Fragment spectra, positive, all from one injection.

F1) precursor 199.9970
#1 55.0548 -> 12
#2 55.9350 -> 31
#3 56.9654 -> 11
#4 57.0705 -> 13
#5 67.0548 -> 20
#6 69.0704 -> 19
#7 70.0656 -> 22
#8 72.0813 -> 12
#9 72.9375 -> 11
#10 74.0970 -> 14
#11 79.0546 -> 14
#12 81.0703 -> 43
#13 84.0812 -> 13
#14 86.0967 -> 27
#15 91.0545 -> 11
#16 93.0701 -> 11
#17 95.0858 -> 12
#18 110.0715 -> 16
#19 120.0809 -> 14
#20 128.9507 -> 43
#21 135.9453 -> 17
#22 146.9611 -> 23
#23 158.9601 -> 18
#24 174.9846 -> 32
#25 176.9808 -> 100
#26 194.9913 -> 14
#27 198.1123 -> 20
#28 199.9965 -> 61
Probably not a sample metabolite as such: iron adduct ion, FeC2H9N4O2Na+. (p = 0.93). RT = 124 s

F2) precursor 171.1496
#1 55.0549 -> 18 <C4H7+>
#2 56.9655 -> 40
#3 67.0548 -> 10 <C5H7+>
#4 70.0293 -> 14 <C3H4NO+>
#5 70.0657 -> 15 <C4H8N+>
#6 72.0449 -> 41 <C3H6NO+ (loss of C6H13N)>
#7 72.0813 -> 14 <C4H10N+ (loss of C5H9NO)>
#8 81.0703 -> 10 <C6H9+ (loss of C3H10N2O)>
#9 83.0859 -> 14 <C6H11+ (loss of C3H8N2O)>
#10 84.0448 -> 16 <C4H6NO+ (loss of C5H13N)>
#11 88.9529 -> 21
#12 89.0713 -> 44 <C3H9N2O+ (loss of C6H10)>
#13 89.9402 -> 11
#14 90.9036 -> 11
#15 92.0498 -> 12 <C6H6N+ (loss of C3H13NO)>
#16 93.0577 -> 16 <C6H7N+•>
#17 107.9506 -> 13
#18 122.0193 -> 25
#19 126.0913 -> 100 <C7H12NO+ (loss of C2H7N)>
#20 128.9507 -> 13
#21 130.9664 -> 25
#22 131.0015 -> 15
#23 132.0036 -> 10
#24 148.9769 -> 28
#25 149.0119 -> 35
#26 149.9403 -> 13
#27 150.0141 -> 29
#28 171.1490 -> 49 <precursor>
Tentatively 3-Cyclohexyl-1,1-dimethylurea, CN(C)C(=O)NC1CCCCC1 or a related isomer (C9H18N2O, [M+H]+). This scan alone may not settle the call. (p = 0.61). RT = 124 s.
Chance of each structure for C9H18N2O [M+H]+: 3-Cyclohexyl-1,1-dimethylurea, CN(C)C(=O)NC1CCCCC1 41%; something else 59%

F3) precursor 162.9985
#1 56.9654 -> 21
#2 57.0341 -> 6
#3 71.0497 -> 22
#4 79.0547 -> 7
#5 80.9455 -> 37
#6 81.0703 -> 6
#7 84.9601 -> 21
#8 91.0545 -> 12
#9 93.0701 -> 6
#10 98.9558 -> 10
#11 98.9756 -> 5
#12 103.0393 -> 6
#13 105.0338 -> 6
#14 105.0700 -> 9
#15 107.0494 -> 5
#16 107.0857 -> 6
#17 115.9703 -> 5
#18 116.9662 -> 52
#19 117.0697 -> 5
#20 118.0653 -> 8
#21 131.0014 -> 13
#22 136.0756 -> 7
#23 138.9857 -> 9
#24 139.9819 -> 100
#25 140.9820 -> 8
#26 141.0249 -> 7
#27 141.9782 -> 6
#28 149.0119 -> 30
Reads as inorganic or metal-containing ion. This scan alone may not settle the call. (p = 0.78). RT = 124 s

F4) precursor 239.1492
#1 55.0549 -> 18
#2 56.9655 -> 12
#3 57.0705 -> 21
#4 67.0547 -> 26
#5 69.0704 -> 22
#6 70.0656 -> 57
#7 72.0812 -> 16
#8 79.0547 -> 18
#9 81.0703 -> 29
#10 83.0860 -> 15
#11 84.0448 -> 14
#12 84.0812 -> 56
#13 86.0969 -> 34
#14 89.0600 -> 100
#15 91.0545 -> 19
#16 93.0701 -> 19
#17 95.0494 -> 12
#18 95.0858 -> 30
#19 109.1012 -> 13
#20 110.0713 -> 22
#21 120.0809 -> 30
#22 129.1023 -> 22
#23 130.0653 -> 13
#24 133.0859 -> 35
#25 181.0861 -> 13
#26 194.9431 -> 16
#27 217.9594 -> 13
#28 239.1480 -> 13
Low-mass fragments fit 120.0809 C8H10N+, 110.0713 C5H8N3+, 89.0600 C4H9O2+, 86.0969 C5H12N+, 84.0812 C5H10N+, 84.0448 C4H6NO+, 72.0812 C4H10N+, 70.0656 C4H8N+, 57.0705 C4H9+. RT = 125 s

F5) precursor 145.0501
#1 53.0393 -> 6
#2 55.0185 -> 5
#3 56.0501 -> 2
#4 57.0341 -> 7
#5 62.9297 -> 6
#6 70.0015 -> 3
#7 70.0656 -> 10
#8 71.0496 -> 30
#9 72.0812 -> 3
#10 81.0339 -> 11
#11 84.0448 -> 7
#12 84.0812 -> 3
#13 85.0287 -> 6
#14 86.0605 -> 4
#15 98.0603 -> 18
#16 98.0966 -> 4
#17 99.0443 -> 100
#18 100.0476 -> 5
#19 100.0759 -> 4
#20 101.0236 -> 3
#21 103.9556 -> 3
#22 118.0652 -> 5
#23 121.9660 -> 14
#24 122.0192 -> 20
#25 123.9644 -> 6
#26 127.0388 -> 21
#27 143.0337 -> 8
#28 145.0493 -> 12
Precursor loses H2O to 127.0388, CH2O2 to 99.0443, CH2O2 + H2O to 81.0339, C2H2O3 to 71.0496. Low-mass fragments fit 99.0443 C5H7O2+, 85.0287 C4H5O2+, 84.0448 C4H6NO+, 81.0339 C5H5O+, 71.0496 C4H7O+, 57.0341 C3H5O+, 55.0185 C3H3O+, 53.0393 C4H5+. RT = 129 s

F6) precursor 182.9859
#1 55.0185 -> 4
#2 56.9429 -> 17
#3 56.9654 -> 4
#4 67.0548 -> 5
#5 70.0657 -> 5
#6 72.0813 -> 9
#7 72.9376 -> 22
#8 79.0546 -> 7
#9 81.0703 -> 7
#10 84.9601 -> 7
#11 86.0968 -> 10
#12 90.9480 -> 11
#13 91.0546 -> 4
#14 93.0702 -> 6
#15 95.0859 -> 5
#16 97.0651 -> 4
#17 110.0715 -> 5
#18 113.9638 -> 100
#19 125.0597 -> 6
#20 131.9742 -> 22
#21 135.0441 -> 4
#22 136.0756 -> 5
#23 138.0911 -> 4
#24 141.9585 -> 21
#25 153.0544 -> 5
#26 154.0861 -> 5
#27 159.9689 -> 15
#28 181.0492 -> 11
Probably not a sample metabolite as such: iron adduct ion, FeC5H7N2O2+. (p = 0.76). RT = 132 s

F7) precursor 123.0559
#1 53.0393 -> 1
#2 67.0548 -> 1
#3 78.0342 -> 1 <C5H4N+ (loss of CH3NO)>
#4 79.0547 -> 1
#5 80.0499 -> 18 <C5H6N+ (loss of HNCO)>
#6 81.0532 -> 1
#7 95.0494 -> 4
#8 96.0446 -> 8 <C5H6NO+ (loss of HCN)>
#9 105.0701 -> 2
#10 106.0289 -> 2 <C6H4NO+ (loss of NH3)>
#11 123.0553 -> 100 <precursor>
Tentatively Nicotinamide, NC(=O)c1cccnc1 or a related isomer (C6H6N2O, [M+H]+). Class: Pyridines and derivatives. (p = 0.66). RT = 132 s.
Chance of each structure for C6H6N2O [M+H]+: Nicotinamide, NC(=O)c1cccnc1 44%; something else 56%

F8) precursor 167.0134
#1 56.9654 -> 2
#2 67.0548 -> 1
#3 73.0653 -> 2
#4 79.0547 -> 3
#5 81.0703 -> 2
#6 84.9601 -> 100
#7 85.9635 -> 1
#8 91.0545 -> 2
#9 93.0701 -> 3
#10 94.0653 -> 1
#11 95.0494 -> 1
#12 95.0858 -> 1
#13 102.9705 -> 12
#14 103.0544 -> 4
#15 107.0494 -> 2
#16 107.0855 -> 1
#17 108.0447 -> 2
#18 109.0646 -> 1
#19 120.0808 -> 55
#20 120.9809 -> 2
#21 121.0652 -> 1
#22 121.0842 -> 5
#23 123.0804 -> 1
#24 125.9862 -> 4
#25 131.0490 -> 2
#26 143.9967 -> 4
Probably not a sample metabolite as such: calcium adduct ion, CaC5H7N2O2+. (p = 0.86). RT = 133 s

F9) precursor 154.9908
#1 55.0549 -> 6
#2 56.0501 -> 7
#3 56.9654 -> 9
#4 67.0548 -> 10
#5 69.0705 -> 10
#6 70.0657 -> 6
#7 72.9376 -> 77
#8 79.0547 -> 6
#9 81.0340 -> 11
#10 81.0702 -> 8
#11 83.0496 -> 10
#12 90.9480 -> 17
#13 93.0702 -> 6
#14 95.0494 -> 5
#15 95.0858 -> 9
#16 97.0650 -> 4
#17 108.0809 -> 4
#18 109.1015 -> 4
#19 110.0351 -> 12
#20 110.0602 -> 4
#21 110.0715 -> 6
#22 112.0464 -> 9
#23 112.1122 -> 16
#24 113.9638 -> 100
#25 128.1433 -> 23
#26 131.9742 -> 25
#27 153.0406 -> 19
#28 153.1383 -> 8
Probably not a sample metabolite as such: iron adduct ion, FeC4H7N2O+. (p = 0.94). RT = 133 s

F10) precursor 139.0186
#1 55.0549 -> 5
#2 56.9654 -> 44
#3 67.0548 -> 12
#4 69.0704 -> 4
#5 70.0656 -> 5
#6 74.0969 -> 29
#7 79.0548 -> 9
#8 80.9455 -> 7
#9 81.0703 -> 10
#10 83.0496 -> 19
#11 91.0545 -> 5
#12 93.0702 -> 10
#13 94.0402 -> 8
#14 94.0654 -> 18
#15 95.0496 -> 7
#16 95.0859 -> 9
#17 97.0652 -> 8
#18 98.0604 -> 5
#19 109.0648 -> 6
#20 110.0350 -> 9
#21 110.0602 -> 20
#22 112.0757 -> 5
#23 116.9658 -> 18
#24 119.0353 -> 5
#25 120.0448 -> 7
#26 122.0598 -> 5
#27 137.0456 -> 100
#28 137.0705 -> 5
Reads as inorganic or metal-containing ion. This scan alone may not settle the call. (p = 0.76). RT = 137 s

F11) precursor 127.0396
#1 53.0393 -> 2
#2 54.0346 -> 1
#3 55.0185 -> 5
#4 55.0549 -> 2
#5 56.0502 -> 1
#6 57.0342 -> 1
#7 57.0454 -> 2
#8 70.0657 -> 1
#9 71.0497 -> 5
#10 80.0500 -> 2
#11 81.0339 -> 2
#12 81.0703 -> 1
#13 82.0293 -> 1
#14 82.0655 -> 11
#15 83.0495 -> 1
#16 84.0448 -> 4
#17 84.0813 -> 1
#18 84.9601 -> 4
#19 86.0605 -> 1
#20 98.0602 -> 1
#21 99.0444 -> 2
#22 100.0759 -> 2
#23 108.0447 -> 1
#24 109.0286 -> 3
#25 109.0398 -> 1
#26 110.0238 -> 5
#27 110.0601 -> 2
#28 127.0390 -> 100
Ion formula probably C6H7O3+. RT = 139 s

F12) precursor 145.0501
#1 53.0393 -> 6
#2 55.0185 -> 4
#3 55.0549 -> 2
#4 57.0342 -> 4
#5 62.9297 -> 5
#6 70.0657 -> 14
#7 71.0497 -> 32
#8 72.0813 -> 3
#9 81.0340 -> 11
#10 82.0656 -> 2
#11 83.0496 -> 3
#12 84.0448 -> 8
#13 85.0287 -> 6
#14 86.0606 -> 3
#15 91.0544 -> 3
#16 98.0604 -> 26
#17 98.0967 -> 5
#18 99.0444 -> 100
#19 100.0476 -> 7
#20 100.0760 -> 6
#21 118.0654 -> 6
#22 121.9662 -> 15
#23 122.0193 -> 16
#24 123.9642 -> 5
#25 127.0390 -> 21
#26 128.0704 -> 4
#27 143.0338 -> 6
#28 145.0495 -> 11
Precursor loses H2O to 127.0390, CH2O2 to 99.0444, CH2O2 + H2O to 81.0340, C2H2O3 to 71.0497. Low-mass fragments fit 99.0444 C5H7O2+, 85.0287 C4H5O2+, 84.0448 C4H6NO+, 81.0340 C5H5O+, 71.0497 C4H7O+, 53.0393 C4H5+. RT = 140 s

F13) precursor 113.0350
#1 55.0549 -> 2
#2 59.0499 -> 3
#3 67.0548 -> 3
#4 68.0500 -> 17
#5 69.0341 -> 5
#6 69.0705 -> 7
#7 70.0293 -> 36 <C3H4NO+ (loss of HNCO)>
#8 70.0657 -> 10
#9 71.0497 -> 1
#10 72.0450 -> 2
#11 72.9377 -> 4
#12 79.0547 -> 4
#13 84.0812 -> 3
#14 86.0605 -> 3
#15 86.0716 -> 6
#16 87.0444 -> 3
#17 88.0045 -> 2
#18 89.0024 -> 2
#19 91.0582 -> 2
#20 95.0243 -> 4 <C4H3N2O+ (loss of H2O)>
#21 96.0083 -> 23 <C4H2NO2+ (loss of NH3)>
#22 96.0445 -> 2
#23 96.0810 -> 4
#24 97.0105 -> 2
#25 97.0651 -> 2
#26 104.0817 -> 1
#27 111.0559 -> 2
#28 113.0347 -> 100 <precursor>
[M+H]+ of C4H4N2O2; best candidate, uncertain: Uracil, O=c1cc[nH]c(=O)[nH]1. (p = 0.56). RT = 145 s.
Chance of each structure for C4H4N2O2 [M+H]+: Uracil, O=c1cc[nH]c(=O)[nH]1 56%; something else 44%

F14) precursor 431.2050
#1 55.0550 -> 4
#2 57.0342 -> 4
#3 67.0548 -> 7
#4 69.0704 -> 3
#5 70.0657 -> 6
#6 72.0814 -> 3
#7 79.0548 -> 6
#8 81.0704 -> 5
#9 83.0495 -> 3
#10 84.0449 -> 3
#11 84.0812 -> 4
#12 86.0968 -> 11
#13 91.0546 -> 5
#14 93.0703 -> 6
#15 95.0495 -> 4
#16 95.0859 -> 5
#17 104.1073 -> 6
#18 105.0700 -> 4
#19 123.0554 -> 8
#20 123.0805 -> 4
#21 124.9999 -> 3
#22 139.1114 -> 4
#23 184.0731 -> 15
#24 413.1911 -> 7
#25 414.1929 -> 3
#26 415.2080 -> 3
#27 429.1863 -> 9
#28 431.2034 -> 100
Low-mass fragments fit 105.0700 C8H9+, 104.1073 C5H14NO+, 95.0859 C7H11+, 95.0495 C6H7O+, 93.0703 C7H9+, 91.0546 C7H7+, 86.0968 C5H12N+, 84.0812 C5H10N+, 84.0449 C4H6NO+, 83.0495 C5H7O+, 81.0704 C6H9+, 79.0548 C6H7+, 72.0814 C4H10N+, 70.0657 C4H8N+, 69.0704 C5H9+, 67.0548 C5H7+, 57.0342 C3H5O+, 55.0550 C4H7+. RT = 146 s

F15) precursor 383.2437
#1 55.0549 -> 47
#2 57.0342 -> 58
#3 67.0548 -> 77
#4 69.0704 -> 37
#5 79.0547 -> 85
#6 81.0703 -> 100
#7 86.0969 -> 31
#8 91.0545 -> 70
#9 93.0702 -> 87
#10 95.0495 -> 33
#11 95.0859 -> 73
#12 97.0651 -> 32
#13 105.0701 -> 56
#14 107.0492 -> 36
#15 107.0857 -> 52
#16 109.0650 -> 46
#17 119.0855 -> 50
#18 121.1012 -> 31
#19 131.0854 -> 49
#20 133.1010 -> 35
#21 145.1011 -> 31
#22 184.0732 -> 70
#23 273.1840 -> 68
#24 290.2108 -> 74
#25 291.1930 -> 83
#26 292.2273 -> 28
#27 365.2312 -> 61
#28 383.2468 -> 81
Candidate ion formulas, none certain: C22H31N4O2+, score 0.27. Low-mass fragments fit 145.1011 C11H13+, 133.1010 C10H13+, 131.0854 C10H11+, 121.1012 C9H13+, 119.0855 C9H11+, 109.0650 C7H9O+, 107.0857 C8H11+, 105.0701 C8H9+, 97.0651 C6H9O+, 95.0859 C7H11+, 95.0495 C6H7O+, 93.0702 C7H9+, 91.0545 C7H7+, 86.0969 C5H12N+, 81.0703 C6H9+, 79.0547 C6H7+, 69.0704 C5H9+, 67.0548 C5H7+, 57.0342 C3H5O+, 55.0549 C4H7+. RT = 147 s

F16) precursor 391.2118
#1 55.0186 -> 5 <C3H3O+>
#2 57.0342 -> 5 <C3H5O+>
#3 57.0706 -> 12 <C4H9+>
#4 67.0548 -> 9 <C5H7+>
#5 69.0705 -> 7 <C5H9+>
#6 70.0657 -> 5
#7 71.0861 -> 15 <C5H11+>
#8 79.0547 -> 14 <C6H7+>
#9 81.0340 -> 5 <C5H5O+>
#10 81.0704 -> 12 <C6H9+>
#11 86.0968 -> 5
#12 91.0546 -> 12 <C7H7+>
#13 93.0703 -> 9 <C7H9+>
#14 95.0495 -> 7 <C6H7O+>
#15 104.0709 -> 5
#16 105.0701 -> 9 <C8H9+>
#17 107.0494 -> 9 <C7H7O+>
#18 109.0650 -> 11 <C7H9O+>
#19 117.0700 -> 7 <C9H9+>
#20 129.0698 -> 6 <C10H9+>
#21 131.0854 -> 6 <C10H11+>
#22 137.0457 -> 12
#23 143.0855 -> 5 <C11H11+>
#24 149.0232 -> 100 <C8H5O3+>
#25 150.0266 -> 8
#26 167.0338 -> 9 <C8H7O4+>
#27 373.1990 -> 6
#28 391.2096 -> 22 <precursor>
Ion formula probably C22H31O6+. This scan alone may not settle the call. (p = 0.87). RT = 147 s

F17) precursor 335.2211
#1 55.0186 -> 31 <C3H3O+>
#2 55.0549 -> 49 <C4H7+>
#3 60.0450 -> 45
#4 67.0548 -> 97 <C5H7+>
#5 69.0704 -> 53 <C5H9+>
#6 79.0547 -> 75 <C6H7+>
#7 81.0340 -> 42 <C5H5O+>
#8 81.0703 -> 100 <C6H9+>
#9 83.0496 -> 35 <C5H7O+>
#10 91.0546 -> 84 <C7H7+>
#11 93.0702 -> 79 <C7H9+>
#12 95.0495 -> 49 <C6H7O+>
#13 95.0859 -> 64 <C7H11+>
#14 97.0651 -> 28 <C6H9O+>
#15 105.0701 -> 68 <C8H9+>
#16 107.0493 -> 33 <C7H7O+>
#17 107.0857 -> 36 <C8H11+>
#18 109.0650 -> 40 <C7H9O+>
#19 117.0700 -> 41 <C9H9+>
#20 119.0856 -> 50 <C9H11+>
#21 131.0854 -> 44 <C10H11+>
#22 133.1011 -> 27 <C10H13+>
#23 137.0457 -> 26
#24 145.1009 -> 29 <C11H13+>
#25 147.0804 -> 32 <C10H11O+>
#26 151.1115 -> 35 <C10H15O+>
#27 317.2096 -> 38
#28 335.2215 -> 83 <precursor>
Ion C20H31O4+, likely [M+H]+ of C20H30O4; structure open. (p = 0.74). RT = 155 s

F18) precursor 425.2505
#1 67.0547 -> 2 <C5H7+>
#2 69.0705 -> 1 <C5H9+>
#3 69.9077 -> 2
#4 69.9118 -> 1
#5 79.0546 -> 1 <C6H7+>
#6 81.0340 -> 1 <C5H5O+>
#7 81.0702 -> 1 <C6H9+>
#8 91.0546 -> 1 <C7H7+>
#9 93.0700 -> 1 <C7H9+>
#10 95.0858 -> 1 <C7H11+>
#11 105.0699 -> 1 <C8H9+>
#12 107.0490 -> 1 <C7H7O+>
#13 131.0854 -> 1 <C10H11+>
#14 255.1197 -> 1 <C11H20NaO5+>
#15 295.1512 -> 3 <C14H24NaO5+>
#16 299.1455 -> 6 <C13H24NaO6+>
#17 300.1485 -> 1
#18 423.2337 -> 5
#19 425.2500 -> 100 <precursor>
Ion C21H38NaO7+, likely [M+Na]+ of C21H38O7; structure open. (p = 0.84). RT = 158 s

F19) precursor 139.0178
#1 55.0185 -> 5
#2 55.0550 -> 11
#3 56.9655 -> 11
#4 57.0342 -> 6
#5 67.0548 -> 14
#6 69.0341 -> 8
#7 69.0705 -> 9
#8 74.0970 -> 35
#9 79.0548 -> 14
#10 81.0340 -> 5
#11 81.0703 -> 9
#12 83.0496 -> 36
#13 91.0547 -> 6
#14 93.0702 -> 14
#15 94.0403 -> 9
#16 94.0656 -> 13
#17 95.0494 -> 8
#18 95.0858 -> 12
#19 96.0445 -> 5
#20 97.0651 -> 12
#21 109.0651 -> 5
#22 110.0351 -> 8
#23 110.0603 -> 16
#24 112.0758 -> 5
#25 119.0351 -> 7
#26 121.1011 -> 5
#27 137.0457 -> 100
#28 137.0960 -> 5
Low-mass fragments fit 57.0342 C3H5O+, 55.0550 C4H7+. RT = 160 s

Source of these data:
Organism or sample type: Mus musculus
MS platform: Q Exactive Plus
Study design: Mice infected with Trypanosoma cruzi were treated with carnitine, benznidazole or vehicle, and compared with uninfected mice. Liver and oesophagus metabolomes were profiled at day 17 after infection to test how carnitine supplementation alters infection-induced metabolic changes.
Health: acute Chagas disease
Method: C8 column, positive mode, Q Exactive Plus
Material: oesophagus
Strain: C3H/HeJ
Treatment: infected, benznidazole
Time: 17 days after infection
Study: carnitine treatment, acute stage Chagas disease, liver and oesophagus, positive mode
Tags: Chagas disease, treatment, carnitine, benznidazole, liver, oesophagus
